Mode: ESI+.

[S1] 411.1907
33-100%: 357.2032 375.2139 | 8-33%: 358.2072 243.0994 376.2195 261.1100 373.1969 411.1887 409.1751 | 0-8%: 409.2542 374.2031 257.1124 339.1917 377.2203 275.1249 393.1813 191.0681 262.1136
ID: Ion C20H33ClNaO5+, likely [M+Na]+ of C20H33ClO5; structure open. RT = 5.7 min.
Peaks: 411.1887: precursor; 375.2139: C20H32NaO5+ (loss of HCl); 261.1100: C13H18NaO4+; 243.0994: C9H20ClO5+

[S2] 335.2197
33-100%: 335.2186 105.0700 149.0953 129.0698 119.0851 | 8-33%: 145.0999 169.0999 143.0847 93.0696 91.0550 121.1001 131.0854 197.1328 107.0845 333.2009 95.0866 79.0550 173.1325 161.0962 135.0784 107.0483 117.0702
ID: Fragments with one fitting formula: 173.1325 C13H17+, 131.0854 C10H11+, 129.0698 C10H9+, 119.0851 C9H11+, 117.0702 C9H9+, 105.0700 C8H9+, 93.0696 C7H9+. RT = 6.2 min

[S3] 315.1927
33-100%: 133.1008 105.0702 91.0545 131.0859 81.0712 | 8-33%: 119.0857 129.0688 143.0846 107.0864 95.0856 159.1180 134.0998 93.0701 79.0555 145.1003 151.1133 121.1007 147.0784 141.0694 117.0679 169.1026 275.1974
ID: Fragments with one fitting formula: 133.1008 C10H13+, 131.0859 C10H11+, 121.1007 C9H13+, 119.0857 C9H11+, 105.0702 C8H9+, 95.0856 C7H11+, 93.0701 C7H9+, 91.0545 C7H7+. Possible markers: 91.0545 (benzyl or tropylium). RT = 6.4 min

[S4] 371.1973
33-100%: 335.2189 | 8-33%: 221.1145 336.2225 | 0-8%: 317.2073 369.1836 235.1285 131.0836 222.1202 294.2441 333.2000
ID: Ion C18H33ClNaO4+, likely [M+Na]+ of C18H33ClO4; structure open. RT = 6.4 min.
Possible structures for C18H33ClO4 [M+Na]+ (probability): CCCCCC(O)C(Cl)C=CC(O)CCCCCCCC(=O)O (in silico), p=5%; CCCCCC(O)C=CC(Cl)C(O)CCCCCCCC(=O)O (in silico), p=3%; CCCCCC(Cl)C(O)C=CC(O)CCCCCCCC(=O)O (in silico), p=3%; not listed, p=89%
Peaks: 335.2189: C18H32NaO4+ (loss of HCl); 221.1145: C11H18NaO3+

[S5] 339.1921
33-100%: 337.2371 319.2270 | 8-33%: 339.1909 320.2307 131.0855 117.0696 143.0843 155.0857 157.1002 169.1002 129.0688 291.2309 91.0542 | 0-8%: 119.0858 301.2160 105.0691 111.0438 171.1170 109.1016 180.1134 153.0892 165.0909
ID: Ion formula probably C20H28NaO3+. Another ion of the same compound would help confirm this. Some main peaks are unassigned, so the spectrum may be mixed. RT = 6.6 min

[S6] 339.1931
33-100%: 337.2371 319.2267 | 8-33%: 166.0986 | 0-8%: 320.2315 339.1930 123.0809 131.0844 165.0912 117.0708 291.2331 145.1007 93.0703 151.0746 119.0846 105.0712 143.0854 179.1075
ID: Ion formula probably C20H28NaO3+. A better scan would help confirm this. Some main peaks are unassigned, so the spectrum may be mixed. RT = 6.5 min

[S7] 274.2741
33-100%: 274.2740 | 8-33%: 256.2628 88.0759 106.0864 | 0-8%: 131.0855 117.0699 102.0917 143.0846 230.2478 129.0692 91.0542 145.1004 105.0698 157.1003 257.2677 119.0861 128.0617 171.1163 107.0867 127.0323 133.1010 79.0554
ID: Ion formula C16H36NO2+; adduct and structure open. RT = 5.4 min

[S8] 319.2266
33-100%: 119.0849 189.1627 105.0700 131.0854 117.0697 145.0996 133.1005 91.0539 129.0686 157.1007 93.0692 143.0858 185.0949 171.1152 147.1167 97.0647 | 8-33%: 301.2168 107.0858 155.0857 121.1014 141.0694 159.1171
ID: Ion C20H31O3+, likely [M+H]+ of C20H30O3; structure open. RT = 6.0 min.
Peaks: 301.2168: C20H29O2+ (loss of H2O); 189.1627: C14H21+; 159.1171: C12H15+; 157.1007: C12H13+; 155.0857: C12H11+; 147.1167: C11H15+; 143.0858: C11H11+; 141.0694: C11H9+; 133.1005: C10H13+; 131.0854: C10H11+; 121.1014: C9H13+; 119.0849: C9H11+; 117.0697: C9H9+; 107.0858: C8H11+; 105.0700: C8H9+; 97.0647: C6H9O+; 93.0692: C7H9+; 91.0539: C7H7+

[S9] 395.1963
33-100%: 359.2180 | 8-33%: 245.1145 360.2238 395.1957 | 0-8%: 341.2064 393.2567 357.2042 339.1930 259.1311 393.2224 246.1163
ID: Ion C20H33ClNaO4+, likely [M+Na]+ of C20H33ClO4; structure open. A better scan would help confirm this. RT = 6.6 min.
Possible structures for C20H33ClO4 [M+Na]+ (probability): CCCCCC=CCC(O)C=CC(Cl)C(O)CC=CCCCC(=O)O (in silico), p=10%; not listed, p=90%
Peaks: 395.1957: precursor; 359.2180: C20H32NaO4+ (loss of HCl); 259.1311: C14H20NaO3+; 245.1145: C13H18NaO3+

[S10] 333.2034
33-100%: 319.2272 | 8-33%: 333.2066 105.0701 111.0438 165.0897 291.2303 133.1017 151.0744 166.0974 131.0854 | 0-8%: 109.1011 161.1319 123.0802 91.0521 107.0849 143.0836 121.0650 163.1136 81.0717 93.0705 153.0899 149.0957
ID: Fragments with one fitting formula: 166.0974 C8H12N3O+, 161.1319 C12H17+, 149.0957 C10H13O+, 131.0854 C10H11+, 123.0802 C8H11O+, 121.0650 C8H9O+, 111.0438 C6H7O2+, 109.1011 C8H13+, 107.0849 C8H11+, 105.0701 C8H9+. RT = 6.5 min

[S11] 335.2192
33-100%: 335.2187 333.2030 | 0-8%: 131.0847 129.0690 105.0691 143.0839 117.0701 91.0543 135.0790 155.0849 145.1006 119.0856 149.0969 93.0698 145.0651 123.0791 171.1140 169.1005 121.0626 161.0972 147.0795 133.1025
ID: Ion formula probably C18H32NaO4+. RT = 6.0 min.
Peaks: 335.2187: precursor; 169.1005: C13H13+; 155.0849: C12H11+; 149.0969: C10H13O+; 147.0795: C10H11O+; 145.1006: C11H13+; 145.0651: C10H9O+; 131.0847: C10H11+; 129.0690: C10H9+; 121.0626: C6H10NaO+; 119.0856: C9H11+; 117.0701: C9H9+; 105.0691: C8H9+; 93.0698: C7H9+; 91.0543: C7H7+

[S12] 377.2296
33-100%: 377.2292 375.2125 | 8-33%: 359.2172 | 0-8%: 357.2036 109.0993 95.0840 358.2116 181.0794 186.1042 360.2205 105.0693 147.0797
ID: Ion C20H34NaO5+, likely [M+Na]+ of C20H34O5; structure open. RT = 5.5 min

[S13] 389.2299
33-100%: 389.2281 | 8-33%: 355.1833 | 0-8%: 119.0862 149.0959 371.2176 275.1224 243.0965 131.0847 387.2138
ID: Ion C21H34NaO5+, likely [M+Na]+ of C21H34O5; structure open. RT = 6.2 min

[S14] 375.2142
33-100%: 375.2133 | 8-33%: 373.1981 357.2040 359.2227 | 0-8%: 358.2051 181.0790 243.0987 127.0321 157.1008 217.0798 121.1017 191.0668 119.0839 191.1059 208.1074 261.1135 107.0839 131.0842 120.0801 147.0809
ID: Ion C20H32NaO5+, likely [M+Na]+ of C20H32O5; structure open. RT = 5.5 min

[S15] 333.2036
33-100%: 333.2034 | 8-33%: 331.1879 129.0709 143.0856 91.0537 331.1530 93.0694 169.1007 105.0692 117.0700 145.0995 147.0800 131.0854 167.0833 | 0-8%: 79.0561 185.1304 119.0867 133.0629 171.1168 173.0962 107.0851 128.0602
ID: Ion formula probably C18H30NaO4+. RT = 5.8 min.
Peaks: 333.2034: precursor; 173.0962: C12H13O+; 171.1168: C13H15+; 169.1007: C13H13+; 147.0800: C10H11O+; 143.0856: C11H11+; 133.0629: C7H10NaO+; 131.0854: C10H11+; 117.0700: C9H9+; 107.0851: C8H11+; 105.0692: C8H9+; 93.0694: C7H9+; 91.0537: C7H7+

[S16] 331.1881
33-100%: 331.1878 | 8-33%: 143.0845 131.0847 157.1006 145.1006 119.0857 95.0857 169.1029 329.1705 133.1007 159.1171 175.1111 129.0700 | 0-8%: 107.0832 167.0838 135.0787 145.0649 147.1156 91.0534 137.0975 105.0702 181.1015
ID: Ion formula probably C18H28NaO4+. RT = 5.9 min.
Peaks: 331.1878: precursor; 181.1015: C14H13+; 175.1111: C12H15O+; 159.1171: C12H15+; 157.1006: C12H13+; 145.1006: C11H13+; 145.0649: C10H9O+; 143.0845: C11H11+; 135.0787: C7H12NaO+; 133.1007: C10H13+; 131.0847: C10H11+; 129.0700: C10H9+; 119.0857: C9H11+; 105.0702: C8H9+; 95.0857: C7H11+; 91.0534: C7H7+

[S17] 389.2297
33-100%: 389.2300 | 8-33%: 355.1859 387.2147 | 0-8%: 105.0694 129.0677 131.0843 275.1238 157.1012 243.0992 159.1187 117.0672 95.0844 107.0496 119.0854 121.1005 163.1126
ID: Ion formula C21H34NaO5+; adduct and structure open. RT = 6.2 min

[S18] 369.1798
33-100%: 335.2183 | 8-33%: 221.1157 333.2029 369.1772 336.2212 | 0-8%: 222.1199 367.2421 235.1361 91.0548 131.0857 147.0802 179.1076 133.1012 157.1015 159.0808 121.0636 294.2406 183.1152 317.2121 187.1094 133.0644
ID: Ion formula C18H31ClNaO4+; adduct and structure open. A better scan would help confirm this. Some main peaks are unassigned, so the spectrum may be mixed. RT = 6.4 min

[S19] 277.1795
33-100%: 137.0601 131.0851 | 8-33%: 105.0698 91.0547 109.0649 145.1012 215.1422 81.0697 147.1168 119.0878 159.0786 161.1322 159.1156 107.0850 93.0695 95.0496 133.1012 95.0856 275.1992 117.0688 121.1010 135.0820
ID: Likely shogaol, CCCCCC=CC(=O)CCc1ccc(O)c(OC)c1 (C17H24O3, [M+H]+). RT = 5.8 min.
Possible structures for C17H24O3 [M+H]+ (probability): shogaol, CCCCCC=CC(=O)CCc1ccc(O)c(OC)c1, p=71%; not listed, p=29%
Peaks: 215.1422: C15H19O+ (loss of C2H6O2); 161.1322: C12H17+; 147.1168: C11H15+; 145.1012: C11H13+; 137.0601: C8H9O2+ from *Cc1ccc(O)c(OC)c1; 133.1012: C10H13+; 131.0851: C10H11+; 121.1010: C9H13+; 117.0688: C9H9+; 109.0649: C7H9O+; 107.0850: C8H11+; 105.0698: C8H9+; 95.0856: C7H11+; 95.0496: C6H7O+; 93.0695: C7H9+; 91.0547: C7H7+ benzyl/tropylium; 81.0697: C6H9+

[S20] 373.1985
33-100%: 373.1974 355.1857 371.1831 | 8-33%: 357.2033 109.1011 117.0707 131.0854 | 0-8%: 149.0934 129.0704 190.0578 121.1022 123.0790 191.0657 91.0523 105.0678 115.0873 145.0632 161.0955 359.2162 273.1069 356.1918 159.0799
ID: Ion C20H30NaO5+, likely [M+Na]+ of C20H30O5; structure open. RT = 5.5 min

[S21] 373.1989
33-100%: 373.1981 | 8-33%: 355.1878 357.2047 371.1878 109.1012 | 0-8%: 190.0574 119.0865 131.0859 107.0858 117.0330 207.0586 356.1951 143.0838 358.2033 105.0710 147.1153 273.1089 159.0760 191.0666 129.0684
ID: Ion formula C20H30NaO5+; adduct and structure open. RT = 5.4 min

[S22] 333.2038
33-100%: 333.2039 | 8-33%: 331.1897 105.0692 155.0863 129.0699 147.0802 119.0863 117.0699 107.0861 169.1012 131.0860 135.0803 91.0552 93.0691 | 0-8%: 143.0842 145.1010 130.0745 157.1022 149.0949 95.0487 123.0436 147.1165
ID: Ion formula probably C18H30NaO4+. RT = 6.1 min.
Peaks: 333.2039: precursor; 169.1012: C13H13+; 155.0863: C12H11+; 147.1165: C11H15+; 147.0802: C10H11O+; 145.1010: C11H13+; 135.0803: C9H11O+; 131.0860: C10H11+; 129.0699: C10H9+; 123.0436: C7H7O2+; 119.0863: C9H11+; 117.0699: C9H9+; 107.0861: C8H11+; 105.0692: C8H9+; 95.0487: C6H7O+; 93.0691: C7H9+

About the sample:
Species: Macrocystis
Mass spectrometer: maXis
Preparation in this study: 50% methanol/water extracts of dried seaweed; LC-MS/MS on a Bruker maXis qTOF.
Study design: Untargeted LC-MS/MS profiling of extracts from different seaweed species collected in Hawaii. The design compares species; there are no interventions.
Sample: extract: 50% methanol/water; material: seaweed thallus
Dataset: Macroalgae samples from Kona, HI
MassIVE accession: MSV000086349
